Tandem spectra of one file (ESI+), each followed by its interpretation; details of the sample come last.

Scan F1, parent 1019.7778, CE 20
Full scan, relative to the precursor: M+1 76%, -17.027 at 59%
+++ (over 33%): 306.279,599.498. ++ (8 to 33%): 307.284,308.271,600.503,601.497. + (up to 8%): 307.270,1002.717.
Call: C59H108N2O9P+; most likely C59H104NO9P as [M+NH4]+. No structure assigned. (p = 0.93). Elutes at 5.8 min.
Possible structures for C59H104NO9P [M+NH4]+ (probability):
CCCCCC=CCC=CCCCCCCCC(=O)NCCOP(=O)(O)OCC(COC(=O)CCCCCCCC=CCC=CCCCCC)OC(=O)CCCCCCCC=CCC=CCCCCC: 0.30
CCCC=CCC=CCCCCCCCC(=O)OCC(COP(=O)(O)OCCNC(=O)CCCCCCCC=CCC=CCCCCC)OC(=O)CCCCCCCCCC=CCC=CCCCCC: 0.03
CCCCCC=CCC=CCC=CCCCCCCC(=O)OCC(COP(=O)(O)OCCNC(=O)CCCCCCCC=CCC=CCCCCC)OC(=O)CCCCC=CCCCCCCCCC: 0.03
none of these: 0.64
Assigned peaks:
306.279 C20H36NO+

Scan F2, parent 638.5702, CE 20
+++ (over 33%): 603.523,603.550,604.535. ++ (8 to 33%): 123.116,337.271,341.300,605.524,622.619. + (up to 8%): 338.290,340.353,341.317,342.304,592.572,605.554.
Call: Composition C39H76NO5+; not identified further. Elutes at 5.8 min.

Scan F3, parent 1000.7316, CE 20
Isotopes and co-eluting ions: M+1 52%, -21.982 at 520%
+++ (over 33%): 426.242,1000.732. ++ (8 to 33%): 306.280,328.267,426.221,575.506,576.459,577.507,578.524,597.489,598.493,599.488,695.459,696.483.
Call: Tentatively CCCCCC=CCC=CCCCCCCCCCC(=O)OCC(COP(=O)(O)OCCNC(=O)CCCCCCCC=CCC=CCCCCC)OC(=O)CCCCCCCCCCCCC or a related isomer (C57H104NO9P, [M+Na]+). This ion alone may not settle the call. (p = 0.52). Elutes at 5.9 min.
Assigned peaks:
1000.732 precursor
306.280 C20H36NO+

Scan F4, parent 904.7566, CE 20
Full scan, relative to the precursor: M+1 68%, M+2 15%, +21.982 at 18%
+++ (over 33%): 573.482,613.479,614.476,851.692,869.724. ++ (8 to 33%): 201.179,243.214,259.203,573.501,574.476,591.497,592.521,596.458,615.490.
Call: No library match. No formula scored well. Mass differences fit H2O + NH3 to 869.724. Elutes at 5.9 min.

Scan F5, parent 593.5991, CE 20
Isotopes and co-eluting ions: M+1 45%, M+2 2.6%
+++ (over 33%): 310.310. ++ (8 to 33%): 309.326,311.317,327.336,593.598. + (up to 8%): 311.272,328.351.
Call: [M+H]+ of C38H76N2O2; probably CCCCCCCCCCCCCCCCCC(=O)NCCNC(=O)CCCCCCCCCCCCCCCCC or a near isomer. (p = 0.75). Elutes at 5.8 min.
Possible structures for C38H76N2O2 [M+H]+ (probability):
CCCCCCCCCCCCCCCCCC(=O)NCCNC(=O)CCCCCCCCCCCCCCCCC: 0.75
none of these: 0.25
Assigned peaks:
593.598 precursor
327.336 C20H43N2O+
310.310 C20H40NO+
309.326 C20H41N2+

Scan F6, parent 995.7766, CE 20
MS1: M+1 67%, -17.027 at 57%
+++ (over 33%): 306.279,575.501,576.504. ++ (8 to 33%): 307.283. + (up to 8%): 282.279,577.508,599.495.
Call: C57H108N2O9P+; most likely C57H104NO9P as [M+NH4]+. No structure assigned. (p = 0.95). Elutes at 5.9 min.
Possible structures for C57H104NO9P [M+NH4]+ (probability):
CCCCCC=CCC=CCCCCCCCC(=O)NCCOP(=O)(O)OCC(COC(=O)CCCCCCCCCCCCCCC)OC(=O)CCCCCCCC=CCC=CCCCCC: 0.30
CCCCCC=CCC=CCCCCCCCC(=O)NCCOP(=O)(O)OCC(COC(=O)CCCCCCCC=CCC=CCCCCC)OC(=O)CCCCCCCCCCCCCCC: 0.23
none of these: 0.47
Assigned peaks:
306.279 C20H36NO+
282.279 C18H36NO+

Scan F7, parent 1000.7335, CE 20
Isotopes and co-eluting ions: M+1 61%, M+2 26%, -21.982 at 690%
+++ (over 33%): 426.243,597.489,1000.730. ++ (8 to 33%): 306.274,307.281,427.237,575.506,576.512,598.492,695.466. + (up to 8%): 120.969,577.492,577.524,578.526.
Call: Tentatively CCCCCC=CCC=CCCCCCCCCCC(=O)OCC(COP(=O)(O)OCCNC(=O)CCCCCCCC=CCC=CCCCCC)OC(=O)CCCCCCCCCCCCC or a related isomer (C57H104NO9P, [M+Na]+). This ion alone may not settle the call. (p = 0.52). Elutes at 5.9 min.
Assigned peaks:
1000.730 precursor
120.969 C2H2O4P+

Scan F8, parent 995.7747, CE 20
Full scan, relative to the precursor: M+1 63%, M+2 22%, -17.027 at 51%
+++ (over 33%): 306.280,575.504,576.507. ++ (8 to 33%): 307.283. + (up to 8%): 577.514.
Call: C57H108N2O9P+; most likely C57H104NO9P as [M+NH4]+. No structure assigned. (p = 0.95). Elutes at 5.9 min.
Possible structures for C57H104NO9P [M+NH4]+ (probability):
CCCCCC=CCC=CCCCCCCCC(=O)NCCOP(=O)(O)OCC(COC(=O)CCCCCCCCCCCCCCC)OC(=O)CCCCCCCC=CCC=CCCCCC: 0.30
CCCCCC=CCC=CCCCCCCCC(=O)NCCOP(=O)(O)OCC(COC(=O)CCCCCCCC=CCC=CCCCCC)OC(=O)CCCCCCCCCCCCCCC: 0.23
none of these: 0.47
Assigned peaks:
306.280 C20H36NO+

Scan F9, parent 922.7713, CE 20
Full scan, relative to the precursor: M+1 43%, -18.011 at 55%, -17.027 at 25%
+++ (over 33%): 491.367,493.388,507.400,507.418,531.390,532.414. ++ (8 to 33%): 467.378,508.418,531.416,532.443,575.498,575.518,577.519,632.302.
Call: Ion formula probably C55H104NO9+. The call may need more than this one scan. (p = 0.68). Elutes at 5.9 min.
Assigned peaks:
577.519 C37H69O4+
531.390 C29H55O8+
508.418 C27H58NO7+
507.418 C35H55O2+
493.388 C30H53O5+
491.367 C37H47+

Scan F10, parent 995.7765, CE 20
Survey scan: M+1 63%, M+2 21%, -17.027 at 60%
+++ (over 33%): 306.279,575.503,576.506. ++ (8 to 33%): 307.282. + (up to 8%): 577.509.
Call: C57H108N2O9P+; most likely C57H104NO9P as [M+NH4]+. No structure assigned. (p = 0.95). Elutes at 5.9 min.
Possible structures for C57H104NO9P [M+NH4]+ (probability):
CCCCCC=CCC=CCCCCCCCC(=O)NCCOP(=O)(O)OCC(COC(=O)CCCCCCCCCCCCCCC)OC(=O)CCCCCCCC=CCC=CCCCCC: 0.30
CCCCCC=CCC=CCCCCCCCC(=O)NCCOP(=O)(O)OCC(COC(=O)CCCCCCCC=CCC=CCCCCC)OC(=O)CCCCCCCCCCCCCCC: 0.23
none of these: 0.47
Assigned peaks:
306.279 C20H36NO+

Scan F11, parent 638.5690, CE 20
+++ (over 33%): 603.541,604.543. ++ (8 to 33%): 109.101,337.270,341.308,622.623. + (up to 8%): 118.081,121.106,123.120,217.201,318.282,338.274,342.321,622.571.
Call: Composition C39H76NO5+; not identified further. This scan alone may not settle the call. Elutes at 5.8 min.

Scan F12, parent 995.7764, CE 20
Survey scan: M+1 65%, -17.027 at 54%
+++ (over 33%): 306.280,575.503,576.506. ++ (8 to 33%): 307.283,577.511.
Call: C57H108N2O9P+; most likely C57H104NO9P as [M+NH4]+. No structure assigned. Likely class: Glycerophospholipids. (p = 0.95). Elutes at 5.9 min.
Possible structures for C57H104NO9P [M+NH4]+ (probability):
CCCCCC=CCC=CCCCCCCCC(=O)NCCOP(=O)(O)OCC(COC(=O)CCCCCCCCCCCCCCC)OC(=O)CCCCCCCC=CCC=CCCCCC: 0.30
CCCCCC=CCC=CCCCCCCCC(=O)NCCOP(=O)(O)OCC(COC(=O)CCCCCCCC=CCC=CCCCCC)OC(=O)CCCCCCCCCCCCCCC: 0.23
none of these: 0.47
Assigned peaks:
306.280 C20H36NO+

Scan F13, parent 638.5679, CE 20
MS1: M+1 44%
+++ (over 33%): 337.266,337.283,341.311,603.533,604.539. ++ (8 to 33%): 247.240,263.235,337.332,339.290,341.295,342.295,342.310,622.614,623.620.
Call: Ion formula probably C39H76NO5+. (p = 0.80). Elutes at 5.8 min.
Assigned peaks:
603.533 C39H71O4+
339.290 C21H39O3+
263.235 C18H31O+
247.240 C18H31+

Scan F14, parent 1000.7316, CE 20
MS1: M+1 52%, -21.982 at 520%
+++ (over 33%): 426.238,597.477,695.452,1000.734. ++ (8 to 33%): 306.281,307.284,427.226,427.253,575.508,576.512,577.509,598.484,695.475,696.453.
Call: Tentatively CCCCCC=CCC=CCCCCCCCCCC(=O)OCC(COP(=O)(O)OCCNC(=O)CCCCCCCC=CCC=CCCCCC)OC(=O)CCCCCCCCCCCCC or a related isomer (C57H104NO9P, [M+Na]+). Likely class: Glycerophospholipids. This ion alone may not settle the call. (p = 0.52). Elutes at 5.9 min.
Assigned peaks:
1000.734 precursor
695.475 C41H69NaO5P+
306.281 C20H36NO+

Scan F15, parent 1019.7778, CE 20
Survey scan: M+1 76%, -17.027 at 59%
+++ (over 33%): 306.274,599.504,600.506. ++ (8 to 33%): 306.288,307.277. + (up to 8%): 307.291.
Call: C59H108N2O9P+; most likely C59H104NO9P as [M+NH4]+. No structure assigned. Likely class: Glycerophospholipids. (p = 0.93). Elutes at 5.8 min.
Possible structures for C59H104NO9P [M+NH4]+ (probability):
CCCCCC=CCC=CCCCCCCCC(=O)NCCOP(=O)(O)OCC(COC(=O)CCCCCCCC=CCC=CCCCCC)OC(=O)CCCCCCCC=CCC=CCCCCC: 0.30
CCCC=CCC=CCCCCCCCC(=O)OCC(COP(=O)(O)OCCNC(=O)CCCCCCCC=CCC=CCCCCC)OC(=O)CCCCCCCCCC=CCC=CCCCCC: 0.03
CCCCCC=CCC=CCC=CCCCCCCC(=O)OCC(COP(=O)(O)OCCNC(=O)CCCCCCCC=CCC=CCCCCC)OC(=O)CCCCC=CCCCCCCCCC: 0.03
none of these: 0.64

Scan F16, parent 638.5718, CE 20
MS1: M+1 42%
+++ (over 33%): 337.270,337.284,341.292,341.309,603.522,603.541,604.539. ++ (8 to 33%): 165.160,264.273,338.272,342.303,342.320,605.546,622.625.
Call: Ion formula probably C39H76NO5+. This scan alone may not settle the call. Elutes at 5.8 min.

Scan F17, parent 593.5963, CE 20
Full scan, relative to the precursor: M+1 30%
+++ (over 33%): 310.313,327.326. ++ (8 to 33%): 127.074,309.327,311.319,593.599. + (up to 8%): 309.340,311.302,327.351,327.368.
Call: Tentatively CCCCCCCCCCCCCCCCCC(=O)NCCNC(=O)CCCCCCCCCCCCCCCCC or a related isomer (C38H76N2O2, [M+H]+). (p = 0.63). Elutes at 5.9 min.
Possible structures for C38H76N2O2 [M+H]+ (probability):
CCCCCCCCCCCCCCCCCC(=O)NCCNC(=O)CCCCCCCCCCCCCCCCC: 0.63
N-(2-aminoethyl)-N-octadecanoyloctadecanamide, CCCCCCCCCCCCCCCCCC(=O)N(CCN)C(=O)CCCCCCCCCCCCCCCCC: 0.04
none of these: 0.33
Assigned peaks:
593.599 precursor
327.326 C21H43O2+
310.313 C20H40NO+
309.327 C20H41N2+

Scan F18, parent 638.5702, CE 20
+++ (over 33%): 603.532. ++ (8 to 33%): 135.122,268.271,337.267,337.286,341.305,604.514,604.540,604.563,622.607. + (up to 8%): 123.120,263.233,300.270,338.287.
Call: C39H76NO5+; most likely C39H72O5 as [M+NH4]+. No structure assigned. (p = 0.97). Elutes at 5.8 min.
Assigned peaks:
603.532 C39H71O4+
341.305 C21H41O3+
300.270 C21H34N+

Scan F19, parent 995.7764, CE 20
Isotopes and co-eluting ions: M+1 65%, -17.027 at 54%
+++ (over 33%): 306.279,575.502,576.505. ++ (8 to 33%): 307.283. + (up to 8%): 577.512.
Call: C57H108N2O9P+; most likely C57H104NO9P as [M+NH4]+. No structure assigned. (p = 0.95). Elutes at 5.9 min.
Possible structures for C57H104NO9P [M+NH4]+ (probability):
CCCCCC=CCC=CCCCCCCCC(=O)NCCOP(=O)(O)OCC(COC(=O)CCCCCCCCCCCCCCC)OC(=O)CCCCCCCC=CCC=CCCCCC: 0.30
CCCCCC=CCC=CCCCCCCCC(=O)NCCOP(=O)(O)OCC(COC(=O)CCCCCCCC=CCC=CCCCCC)OC(=O)CCCCCCCCCCCCCCC: 0.23
none of these: 0.47
Assigned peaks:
306.279 C20H36NO+

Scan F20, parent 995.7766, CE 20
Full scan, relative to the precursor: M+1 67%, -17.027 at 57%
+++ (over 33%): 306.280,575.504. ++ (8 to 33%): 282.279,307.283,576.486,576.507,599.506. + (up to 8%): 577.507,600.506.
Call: C57H108N2O9P+; most likely C57H104NO9P as [M+NH4]+. No structure assigned. (p = 0.95). Elutes at 5.8 min.
Possible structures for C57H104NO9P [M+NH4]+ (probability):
CCCCCC=CCC=CCCCCCCCC(=O)NCCOP(=O)(O)OCC(COC(=O)CCCCCCCCCCCCCCC)OC(=O)CCCCCCCC=CCC=CCCCCC: 0.30
CCCCCC=CCC=CCCCCCCCC(=O)NCCOP(=O)(O)OCC(COC(=O)CCCCCCCC=CCC=CCCCCC)OC(=O)CCCCCCCCCCCCCCC: 0.23
none of these: 0.47
Assigned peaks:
306.280 C20H36NO+
282.279 C18H36NO+

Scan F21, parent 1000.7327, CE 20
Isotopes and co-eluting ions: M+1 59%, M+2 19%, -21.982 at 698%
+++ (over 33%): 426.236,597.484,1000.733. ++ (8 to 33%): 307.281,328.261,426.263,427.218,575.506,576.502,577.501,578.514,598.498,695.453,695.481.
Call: Tentatively CCCCCC=CCC=CCCCCCCCCCC(=O)OCC(COP(=O)(O)OCCNC(=O)CCCCCCCC=CCC=CCCCCC)OC(=O)CCCCCCCCCCCCC or a related isomer (C57H104NO9P, [M+Na]+). This ion alone may not settle the call. (p = 0.52). Elutes at 5.9 min.

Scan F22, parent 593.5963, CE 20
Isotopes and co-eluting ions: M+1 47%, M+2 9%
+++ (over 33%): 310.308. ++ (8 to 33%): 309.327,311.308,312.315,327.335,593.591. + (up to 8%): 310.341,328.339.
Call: [M+H]+ of C38H76N2O2; probably CCCCCCCCCCCCCCCCCC(=O)NCCNC(=O)CCCCCCCCCCCCCCCCC or a near isomer. (p = 0.75). Elutes at 5.8 min.
Possible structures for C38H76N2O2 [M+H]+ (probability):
CCCCCCCCCCCCCCCCCC(=O)NCCNC(=O)CCCCCCCCCCCCCCCCC: 0.75
none of these: 0.25
Assigned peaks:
593.591 precursor
327.335 C20H43N2O+
311.308 C19H39N2O+
310.308 C20H40NO+
309.327 C20H41N2+

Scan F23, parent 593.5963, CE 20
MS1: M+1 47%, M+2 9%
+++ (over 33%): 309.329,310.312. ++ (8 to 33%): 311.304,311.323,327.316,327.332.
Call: [M+H]+ of C38H76N2O2; probably CCCCCCCCCCCCCCCCCC(=O)NCCNC(=O)CCCCCCCCCCCCCCCCC or a near isomer. (p = 0.73). Elutes at 5.8 min.
Possible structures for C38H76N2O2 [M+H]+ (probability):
CCCCCCCCCCCCCCCCCC(=O)NCCNC(=O)CCCCCCCCCCCCCCCCC: 0.73
none of these: 0.27
Assigned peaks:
311.304 C19H39N2O+
310.312 C20H40NO+
309.329 C20H41N2+

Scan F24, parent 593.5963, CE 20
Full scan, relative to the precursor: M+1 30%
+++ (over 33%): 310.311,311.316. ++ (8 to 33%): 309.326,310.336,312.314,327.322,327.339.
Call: [M+H]+ of C38H76N2O2; probably CCCCCCCCCCCCCCCCCC(=O)NCCNC(=O)CCCCCCCCCCCCCCCCC or a near isomer. (p = 0.73). Elutes at 5.9 min.
Possible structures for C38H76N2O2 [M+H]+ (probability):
CCCCCCCCCCCCCCCCCC(=O)NCCNC(=O)CCCCCCCCCCCCCCCCC: 0.73
none of these: 0.27
Assigned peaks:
327.339 C20H43N2O+
310.311 C20H40NO+
309.326 C20H41N2+

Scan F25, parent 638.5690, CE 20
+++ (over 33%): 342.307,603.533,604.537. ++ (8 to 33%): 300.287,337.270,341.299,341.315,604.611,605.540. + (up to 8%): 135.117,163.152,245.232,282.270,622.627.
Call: C39H76NO5+; most likely C39H72O5 as [M+NH4]+. No structure assigned. Elutes at 5.8 min.

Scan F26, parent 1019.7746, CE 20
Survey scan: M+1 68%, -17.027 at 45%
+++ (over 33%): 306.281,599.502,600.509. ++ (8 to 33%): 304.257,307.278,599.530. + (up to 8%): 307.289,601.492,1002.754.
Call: C59H108N2O9P+; most likely C59H104NO9P as [M+NH4]+. No structure assigned. Likely class: Glycerophospholipids. (p = 0.93). Elutes at 5.8 min.
Possible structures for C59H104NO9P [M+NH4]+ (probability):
CCCCCC=CCC=CCCCCCCCC(=O)NCCOP(=O)(O)OCC(COC(=O)CCCCCCCC=CCC=CCCCCC)OC(=O)CCCCCCCC=CCC=CCCCCC: 0.30
CCCC=CCC=CCCCCCCCC(=O)OCC(COP(=O)(O)OCCNC(=O)CCCCCCCC=CCC=CCCCCC)OC(=O)CCCCCCCCCC=CCC=CCCCCC: 0.03
CCCCCC=CCC=CCC=CCCCCCCC(=O)OCC(COP(=O)(O)OCCNC(=O)CCCCCCCC=CCC=CCCCCC)OC(=O)CCCCC=CCCCCCCCCC: 0.03
none of these: 0.64
Assigned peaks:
1002.754 C59H105NO9P+
600.509 C35H71NO4P+
306.281 C20H36NO+

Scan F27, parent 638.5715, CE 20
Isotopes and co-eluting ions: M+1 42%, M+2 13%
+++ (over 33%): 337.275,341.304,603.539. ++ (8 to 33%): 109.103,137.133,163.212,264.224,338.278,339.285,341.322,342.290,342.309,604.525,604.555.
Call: Composition C39H76NO5+; not identified further. Likely class: Glycerolipids. This scan alone may not settle the call. (p = 0.97). Elutes at 5.8 min.
Assigned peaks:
604.525 C38H70NO4+
603.539 C39H71O4+
341.322 C25H41+
341.304 C21H41O3+
337.275 C21H37O3+
137.133 C10H17+

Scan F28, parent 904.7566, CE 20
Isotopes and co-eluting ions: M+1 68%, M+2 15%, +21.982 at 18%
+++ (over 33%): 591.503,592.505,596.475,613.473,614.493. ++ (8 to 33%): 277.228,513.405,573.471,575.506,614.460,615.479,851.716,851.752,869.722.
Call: Ion formula probably C55H102NO8+. The call may need more than this one scan. (p = 0.68). Elutes at 5.9 min.
Assigned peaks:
869.722 C55H97O7+
851.716 C55H95O6+
615.479 C35H67O8+
614.460 C34H64NO8+
591.503 C37H67O5+
575.506 C37H67O4+
573.471 C33H65O7+

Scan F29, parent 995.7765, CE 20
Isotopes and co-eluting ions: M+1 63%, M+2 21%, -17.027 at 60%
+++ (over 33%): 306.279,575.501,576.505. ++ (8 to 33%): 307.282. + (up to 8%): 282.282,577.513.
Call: C57H108N2O9P+; most likely C57H104NO9P as [M+NH4]+. No structure assigned. (p = 0.95). Elutes at 5.9 min.
Possible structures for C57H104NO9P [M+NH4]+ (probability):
CCCCCC=CCC=CCCCCCCCC(=O)NCCOP(=O)(O)OCC(COC(=O)CCCCCCCCCCCCCCC)OC(=O)CCCCCCCC=CCC=CCCCCC: 0.30
CCCCCC=CCC=CCCCCCCCC(=O)NCCOP(=O)(O)OCC(COC(=O)CCCCCCCC=CCC=CCCCCC)OC(=O)CCCCCCCCCCCCCCC: 0.23
none of these: 0.47
Assigned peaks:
306.279 C20H36NO+
282.282 C18H36NO+

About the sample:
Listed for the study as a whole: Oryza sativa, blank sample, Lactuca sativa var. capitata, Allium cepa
Instrument: Waters Xevo G2 Q-Tof
Run details: cultivar: Rokujo oomugi; tissue: seed; organism: Hordeum vulgare
Title: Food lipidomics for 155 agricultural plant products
